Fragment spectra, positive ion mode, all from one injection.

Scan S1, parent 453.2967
169.0248 (100, C4H10O5P+), 341.3029 (85, C21H41O3+ (loss of CH5O4P)), 112.9994 (59, CH6O4P+), 342.3061 (22), 187.0339 (9), 170.0292 (6), 285.2767 (6, C18H37O2+ (loss of C4H9O5P)), 109.1008 (4, C8H13+), 114.0039 (4), 149.1306 (2)
Call: Tentatively CCCCCCCCCCCCCCCCCC(=O)OCC(O)COP(=O)(O)OC or a related isomer (C22H45O7P, [M+H]+). Confidence 0.53. tR 7.8 min.
Ranked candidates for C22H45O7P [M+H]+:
  CCCCCCCCCCCCCCCCCC(=O)OCC(O)COP(=O)(O)OC, p=0.38
  CCCCCCCCCCCCCCCCCC(=O)OC(CO)COP(=O)(O)OC (in silico), p=0.03
  something else, p=0.59

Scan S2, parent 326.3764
326.3759 (100, C22H48N+ (precursor)), 186.2200 (32, C12H28N+ (loss of C10H20)), 187.2242 (6), 184.2054 (4, C12H26N+ (loss of C10H22)), 158.0348 (1), 192.9257 (1), 233.9019 (1), 284.8859 (1), 97.0647 (1), 118.8574 (1)
Call: Tentatively Didecyl-dimethylammonium, CCCCCCCCCC[N+](C)(C)CCCCCCCCCC or a related isomer (C22H48N, [M]+). Confidence 0.58. tR 7.8 min.
Ranked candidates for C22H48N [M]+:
  Didecyl-dimethylammonium, CCCCCCCCCC[N+](C)(C)CCCCCCCCCC, p=0.58
  something else, p=0.42

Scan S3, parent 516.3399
473.2968 (100, C23H47NaO6P+ (loss of C2H5N)), 176.9914 (30, C3H7NaO5P+), 474.2977 (27), 516.3379 (26, C25H52NNaO6P+ (precursor)), 339.2205 (16), 179.1055 (13, C11H15O2+), 154.9441 (13), 123.1143 (11), 120.9665 (11), 354.9414 (11)
Call: Tentatively the lipid LPE O-20:1 (C25H52NO6P, [M+Na]+). A better scan would help confirm this. Confidence 0.52. tR 8.0 min.

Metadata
Species: Homo sapiens
Mass spectrometer: maXis
Study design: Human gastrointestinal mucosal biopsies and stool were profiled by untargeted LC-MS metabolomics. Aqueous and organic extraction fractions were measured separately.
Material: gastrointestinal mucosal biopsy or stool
Method: organic extract, maXis
Title: Human dataset
Keywords: Human, Gastrointestinal tract
